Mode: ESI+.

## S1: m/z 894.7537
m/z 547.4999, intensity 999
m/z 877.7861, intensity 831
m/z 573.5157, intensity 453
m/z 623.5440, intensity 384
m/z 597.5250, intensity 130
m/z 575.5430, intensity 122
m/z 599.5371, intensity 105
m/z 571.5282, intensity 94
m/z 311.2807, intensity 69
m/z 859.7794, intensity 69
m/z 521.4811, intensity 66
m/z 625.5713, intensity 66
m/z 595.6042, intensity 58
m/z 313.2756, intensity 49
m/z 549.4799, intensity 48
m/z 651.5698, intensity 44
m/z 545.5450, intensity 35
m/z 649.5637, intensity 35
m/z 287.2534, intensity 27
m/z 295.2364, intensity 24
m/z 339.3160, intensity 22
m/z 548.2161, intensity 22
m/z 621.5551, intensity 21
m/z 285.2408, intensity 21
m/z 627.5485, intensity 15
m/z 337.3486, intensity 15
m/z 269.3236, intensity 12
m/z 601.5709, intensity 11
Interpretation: Best ion formula, uncertain: C57H100NO6+. Observed at 26.9 min.

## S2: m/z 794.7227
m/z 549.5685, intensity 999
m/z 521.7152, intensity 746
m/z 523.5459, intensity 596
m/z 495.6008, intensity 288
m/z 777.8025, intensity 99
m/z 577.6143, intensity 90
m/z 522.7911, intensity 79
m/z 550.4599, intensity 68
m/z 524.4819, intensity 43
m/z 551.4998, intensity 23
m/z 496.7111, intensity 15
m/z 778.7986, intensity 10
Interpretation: Best ion formula, uncertain: C49H96NO6+. Observed at 27.2 min.

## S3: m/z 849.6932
m/z 849.6946, intensity 999, assignment C53H94NaO6+ precursor
m/z 595.4710, intensity 164
m/z 573.4883, intensity 112, assignment C37H65O4+
m/z 569.4551, intensity 103
m/z 547.4729, intensity 86, assignment C35H63O4+
m/z 567.4391, intensity 32, assignment C35H60NaO4+
m/z 596.4736, intensity 27
m/z 621.4863, intensity 23, assignment C39H66NaO4+
m/z 545.4575, intensity 21, assignment C35H61O4+
m/z 597.4858, intensity 20, assignment C37H66NaO4+
m/z 574.4915, intensity 20
m/z 311.2587, intensity 17, assignment C19H35O3+
m/z 575.5037, intensity 17
m/z 521.4574, intensity 17, assignment C33H61O4+
m/z 599.5045, intensity 17, assignment C39H67O4+
m/z 570.4586, intensity 17
m/z 95.0854, intensity 16, assignment C7H11+
m/z 623.5016, intensity 15, assignment C39H68NaO4+
m/z 237.2220, intensity 15, assignment C16H29O+
m/z 543.4401, intensity 15
m/z 121.1013, intensity 13, assignment C9H13+
m/z 601.5198, intensity 12, assignment C39H69O4+
m/z 548.4774, intensity 12
m/z 135.1171, intensity 12, assignment C10H15+
m/z 571.4724, intensity 12
m/z 109.1012, intensity 9, assignment C8H13+
m/z 593.4548, intensity 8, assignment C37H62NaO4+
m/z 123.1171, intensity 8, assignment C9H15+
Interpretation: Best ion formula, uncertain: C53H94NaO6+. Observed at 26.9 min.

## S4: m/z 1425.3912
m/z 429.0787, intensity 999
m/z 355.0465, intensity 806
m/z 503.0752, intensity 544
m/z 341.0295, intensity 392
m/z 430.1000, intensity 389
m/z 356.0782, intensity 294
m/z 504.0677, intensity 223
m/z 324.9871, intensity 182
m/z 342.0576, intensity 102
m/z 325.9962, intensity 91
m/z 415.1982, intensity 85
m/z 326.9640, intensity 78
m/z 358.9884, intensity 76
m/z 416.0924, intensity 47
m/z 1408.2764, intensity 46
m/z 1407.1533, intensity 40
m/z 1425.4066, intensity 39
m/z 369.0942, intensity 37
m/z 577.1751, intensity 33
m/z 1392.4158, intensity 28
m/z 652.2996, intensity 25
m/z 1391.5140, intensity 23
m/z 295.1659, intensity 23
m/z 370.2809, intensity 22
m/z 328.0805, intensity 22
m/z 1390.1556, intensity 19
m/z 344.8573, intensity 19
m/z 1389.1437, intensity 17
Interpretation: Likely siloxane background ion. A better scan would help confirm this. Estimated probability 0.93. Observed at 26.8 min.

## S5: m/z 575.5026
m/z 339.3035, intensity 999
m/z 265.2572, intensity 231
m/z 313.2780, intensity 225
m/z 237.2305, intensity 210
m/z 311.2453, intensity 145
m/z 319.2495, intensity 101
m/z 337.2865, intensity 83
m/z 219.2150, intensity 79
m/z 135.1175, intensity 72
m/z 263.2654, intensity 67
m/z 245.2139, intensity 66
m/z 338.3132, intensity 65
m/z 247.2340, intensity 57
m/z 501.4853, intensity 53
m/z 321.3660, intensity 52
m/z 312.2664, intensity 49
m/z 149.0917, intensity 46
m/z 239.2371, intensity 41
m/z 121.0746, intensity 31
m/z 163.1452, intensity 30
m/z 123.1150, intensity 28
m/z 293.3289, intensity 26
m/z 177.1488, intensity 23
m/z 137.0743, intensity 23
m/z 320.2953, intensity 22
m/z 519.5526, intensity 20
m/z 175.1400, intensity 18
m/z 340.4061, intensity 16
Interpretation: Best ion formula, uncertain: C37H67O4+. Much of the strong signal is not assigned to this ion. Observed at 27.5 min.

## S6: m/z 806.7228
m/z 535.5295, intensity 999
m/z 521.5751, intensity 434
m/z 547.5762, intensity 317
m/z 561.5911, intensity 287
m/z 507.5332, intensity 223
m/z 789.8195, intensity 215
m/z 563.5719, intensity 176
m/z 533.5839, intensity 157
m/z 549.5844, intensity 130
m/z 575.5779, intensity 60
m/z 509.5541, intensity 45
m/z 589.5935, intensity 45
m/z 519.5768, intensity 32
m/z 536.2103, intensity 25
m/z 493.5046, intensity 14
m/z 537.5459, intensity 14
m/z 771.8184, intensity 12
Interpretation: The ion is C50H96NO6+. A better scan would help confirm this. Observed at 27.0 min.

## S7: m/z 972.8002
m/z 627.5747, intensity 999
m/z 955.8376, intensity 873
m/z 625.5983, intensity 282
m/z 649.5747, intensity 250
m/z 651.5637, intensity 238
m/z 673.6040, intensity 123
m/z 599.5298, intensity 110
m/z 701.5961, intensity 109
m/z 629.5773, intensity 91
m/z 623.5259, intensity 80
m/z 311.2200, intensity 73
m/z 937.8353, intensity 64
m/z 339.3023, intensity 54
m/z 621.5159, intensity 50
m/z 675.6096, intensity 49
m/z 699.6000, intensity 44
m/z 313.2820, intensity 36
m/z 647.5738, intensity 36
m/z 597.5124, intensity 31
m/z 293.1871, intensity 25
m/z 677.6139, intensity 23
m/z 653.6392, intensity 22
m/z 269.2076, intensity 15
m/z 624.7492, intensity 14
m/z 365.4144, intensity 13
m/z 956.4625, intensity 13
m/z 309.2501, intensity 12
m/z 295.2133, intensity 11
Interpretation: The ion is C63H106NO6+. A better scan would help confirm this. Observed at 27.2 min.

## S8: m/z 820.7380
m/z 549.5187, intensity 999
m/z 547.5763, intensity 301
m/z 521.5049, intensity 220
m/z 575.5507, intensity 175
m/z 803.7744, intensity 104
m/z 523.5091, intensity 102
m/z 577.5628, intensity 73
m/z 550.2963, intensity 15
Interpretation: The ion is C51H98NO6+. A better scan would help confirm this. Observed at 27.3 min.

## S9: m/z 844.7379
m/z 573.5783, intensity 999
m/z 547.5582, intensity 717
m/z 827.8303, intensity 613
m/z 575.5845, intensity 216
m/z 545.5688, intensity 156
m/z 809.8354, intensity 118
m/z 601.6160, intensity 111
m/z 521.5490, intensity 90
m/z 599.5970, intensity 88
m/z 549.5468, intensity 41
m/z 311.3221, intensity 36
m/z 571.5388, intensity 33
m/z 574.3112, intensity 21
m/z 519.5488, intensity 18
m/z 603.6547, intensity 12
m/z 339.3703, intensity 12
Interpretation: Best ion formula, uncertain: C53H98NO6+. A better scan would help confirm this. Observed at 26.9 min.

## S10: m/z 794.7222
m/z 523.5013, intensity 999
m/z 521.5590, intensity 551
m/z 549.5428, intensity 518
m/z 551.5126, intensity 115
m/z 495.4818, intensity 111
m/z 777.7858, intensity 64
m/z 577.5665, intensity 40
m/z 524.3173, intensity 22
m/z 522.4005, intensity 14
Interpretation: Best ion formula, uncertain: C49H96NO6+. Observed at 27.3 min.

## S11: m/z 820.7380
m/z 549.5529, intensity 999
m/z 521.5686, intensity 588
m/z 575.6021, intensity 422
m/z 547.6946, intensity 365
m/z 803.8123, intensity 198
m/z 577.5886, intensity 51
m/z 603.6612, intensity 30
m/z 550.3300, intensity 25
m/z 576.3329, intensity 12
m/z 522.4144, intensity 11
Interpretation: Best ion formula, uncertain: C51H98NO6+. Observed at 27.2 min.

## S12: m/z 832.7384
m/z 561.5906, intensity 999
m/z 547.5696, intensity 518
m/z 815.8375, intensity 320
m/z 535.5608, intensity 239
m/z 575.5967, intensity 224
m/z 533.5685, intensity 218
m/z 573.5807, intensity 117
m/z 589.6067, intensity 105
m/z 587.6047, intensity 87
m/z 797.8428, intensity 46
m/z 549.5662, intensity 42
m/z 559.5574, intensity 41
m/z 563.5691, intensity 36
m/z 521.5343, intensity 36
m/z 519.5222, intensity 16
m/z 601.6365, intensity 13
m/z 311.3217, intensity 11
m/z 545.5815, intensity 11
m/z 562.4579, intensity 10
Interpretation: The ion is C52H98NO6+. A better scan would help confirm this. Observed at 27.1 min.

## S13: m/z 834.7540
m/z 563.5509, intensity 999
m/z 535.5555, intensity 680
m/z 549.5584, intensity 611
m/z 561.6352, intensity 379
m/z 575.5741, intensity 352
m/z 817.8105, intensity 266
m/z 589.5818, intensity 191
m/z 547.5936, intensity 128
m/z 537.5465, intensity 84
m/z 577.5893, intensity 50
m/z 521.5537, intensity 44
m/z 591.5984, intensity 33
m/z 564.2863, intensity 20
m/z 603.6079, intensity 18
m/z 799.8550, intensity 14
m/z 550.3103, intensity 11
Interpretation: The ion is C52H100NO6+. A better scan would help confirm this. Observed at 27.5 min.

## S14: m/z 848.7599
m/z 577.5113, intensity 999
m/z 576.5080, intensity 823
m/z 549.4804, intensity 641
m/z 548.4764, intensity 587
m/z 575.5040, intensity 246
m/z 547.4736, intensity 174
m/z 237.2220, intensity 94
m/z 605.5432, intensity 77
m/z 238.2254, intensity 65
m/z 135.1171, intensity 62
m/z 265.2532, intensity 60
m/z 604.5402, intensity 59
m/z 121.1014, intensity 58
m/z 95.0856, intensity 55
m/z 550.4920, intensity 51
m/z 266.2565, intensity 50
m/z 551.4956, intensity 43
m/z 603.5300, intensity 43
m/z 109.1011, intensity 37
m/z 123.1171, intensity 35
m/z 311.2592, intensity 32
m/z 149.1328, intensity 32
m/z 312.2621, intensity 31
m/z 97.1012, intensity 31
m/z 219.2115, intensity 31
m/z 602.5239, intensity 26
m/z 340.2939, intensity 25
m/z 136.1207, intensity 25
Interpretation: Best ion formula, uncertain: C53H100NO6+. The selected precursor is its M+2 isotope peak. Observed at 27.3 min.

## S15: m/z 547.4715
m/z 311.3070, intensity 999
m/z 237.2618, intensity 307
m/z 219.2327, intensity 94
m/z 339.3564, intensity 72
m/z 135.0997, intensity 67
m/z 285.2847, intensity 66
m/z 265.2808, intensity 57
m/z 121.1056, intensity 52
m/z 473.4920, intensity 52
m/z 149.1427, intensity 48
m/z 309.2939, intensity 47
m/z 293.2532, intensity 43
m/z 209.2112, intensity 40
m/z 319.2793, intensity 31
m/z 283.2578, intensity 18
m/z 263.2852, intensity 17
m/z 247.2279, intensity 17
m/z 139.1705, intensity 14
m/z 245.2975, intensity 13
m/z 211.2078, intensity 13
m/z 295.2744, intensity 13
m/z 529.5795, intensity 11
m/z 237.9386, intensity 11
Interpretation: Best ion formula, uncertain: C35H63O4+. A better scan would help confirm this. Much of the strong signal is not assigned to this ion. Observed at 26.9 min.

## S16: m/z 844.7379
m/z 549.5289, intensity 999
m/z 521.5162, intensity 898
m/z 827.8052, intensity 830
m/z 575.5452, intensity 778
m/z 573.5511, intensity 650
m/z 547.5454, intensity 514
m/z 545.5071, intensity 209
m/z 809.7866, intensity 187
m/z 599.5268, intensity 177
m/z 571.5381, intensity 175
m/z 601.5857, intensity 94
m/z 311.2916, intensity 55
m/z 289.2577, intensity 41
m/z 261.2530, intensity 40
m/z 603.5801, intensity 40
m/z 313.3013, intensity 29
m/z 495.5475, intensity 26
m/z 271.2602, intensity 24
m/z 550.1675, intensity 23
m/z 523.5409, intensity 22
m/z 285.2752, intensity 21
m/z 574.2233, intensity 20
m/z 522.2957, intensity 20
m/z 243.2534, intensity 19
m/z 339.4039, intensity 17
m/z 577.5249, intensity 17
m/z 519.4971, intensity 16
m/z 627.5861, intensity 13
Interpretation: Best ion formula, uncertain: C53H98NO6+. Observed at 27.1 min.

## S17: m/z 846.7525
m/z 575.5765, intensity 999, assignment C39H75O2+
m/z 547.5438, intensity 733, assignment C37H71O2+
m/z 829.8179, intensity 246
m/z 603.6049, intensity 65
m/z 576.3102, intensity 22
m/z 549.5300, intensity 18
m/z 548.2906, intensity 13
m/z 811.8218, intensity 13
m/z 573.6922, intensity 12
Interpretation: Best ion formula, uncertain: C53H100NO6+. Observed at 27.2 min.

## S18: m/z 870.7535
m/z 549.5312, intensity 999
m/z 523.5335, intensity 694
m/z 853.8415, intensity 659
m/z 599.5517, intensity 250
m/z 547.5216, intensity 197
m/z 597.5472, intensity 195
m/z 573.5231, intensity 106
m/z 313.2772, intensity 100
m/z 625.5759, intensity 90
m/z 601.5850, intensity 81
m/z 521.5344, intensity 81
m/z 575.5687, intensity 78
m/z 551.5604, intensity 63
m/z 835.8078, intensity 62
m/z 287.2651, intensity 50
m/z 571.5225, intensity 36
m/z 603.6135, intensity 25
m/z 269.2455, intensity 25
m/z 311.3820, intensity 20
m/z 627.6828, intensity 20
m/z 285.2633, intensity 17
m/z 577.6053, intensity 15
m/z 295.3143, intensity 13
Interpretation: Best ion formula, uncertain: C55H100NO6+. Observed at 27.4 min.

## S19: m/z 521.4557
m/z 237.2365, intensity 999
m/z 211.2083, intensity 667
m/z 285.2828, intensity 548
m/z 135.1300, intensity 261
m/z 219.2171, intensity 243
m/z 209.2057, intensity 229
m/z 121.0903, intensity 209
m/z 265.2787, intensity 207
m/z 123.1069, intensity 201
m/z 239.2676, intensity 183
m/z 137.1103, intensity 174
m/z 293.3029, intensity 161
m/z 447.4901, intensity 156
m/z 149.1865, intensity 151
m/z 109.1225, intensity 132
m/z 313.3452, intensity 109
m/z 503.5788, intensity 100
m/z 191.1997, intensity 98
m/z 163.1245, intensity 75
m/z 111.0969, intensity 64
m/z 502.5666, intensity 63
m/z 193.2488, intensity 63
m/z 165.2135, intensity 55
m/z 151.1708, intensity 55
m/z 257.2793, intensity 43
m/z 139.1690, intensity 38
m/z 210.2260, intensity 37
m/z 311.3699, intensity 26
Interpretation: Best ion formula, uncertain: C33H61O4+. A better scan would help confirm this. Observed at 26.7 min.

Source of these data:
Source: Homo sapiens
Acquired on: LTQ Orbitrap Velos
Time: 24 h
Material: hepatocarcinoma cell line cells
Method: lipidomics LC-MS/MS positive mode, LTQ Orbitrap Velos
Extract: chloroform/methanol lipid phase (MPLEx)
Treatment: mock infection (no virus)
Data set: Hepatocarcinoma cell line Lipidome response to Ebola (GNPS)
